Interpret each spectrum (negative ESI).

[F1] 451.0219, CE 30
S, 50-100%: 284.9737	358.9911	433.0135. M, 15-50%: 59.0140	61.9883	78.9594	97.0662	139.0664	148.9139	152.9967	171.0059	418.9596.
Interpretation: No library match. No formula scored well. The spectrum may be mixed. Retention 1.2 min.

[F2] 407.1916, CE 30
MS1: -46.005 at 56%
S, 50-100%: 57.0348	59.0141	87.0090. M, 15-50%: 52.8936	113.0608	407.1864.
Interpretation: Best ion formula, uncertain: C18H31O10-. (p = 0.57). Retention 1.2 min.
Peak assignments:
  57.0348 C3H5O-
  59.0141 C2H3O2-
  87.0090 C3H3O3-
  113.0608 C6H9O2-

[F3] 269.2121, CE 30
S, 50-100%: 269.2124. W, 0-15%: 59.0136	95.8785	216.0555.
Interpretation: Best ion formula, uncertain: C16H29O3-. The spectrum may be mixed. Retention 1.2 min.

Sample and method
Species: Caenorhabditis elegans
Acquired on: Thermo Orbitrap ID-X Tribrid
Time: day 1 adult
Medium: NGM plates with OP50, 51 mM NaCl
Method: negative mode lipidomics, C18
Genotype: wild type
Material: whole worms (day 1 adults)
Sample metadata: sample source: C.Elegans tissue
Title: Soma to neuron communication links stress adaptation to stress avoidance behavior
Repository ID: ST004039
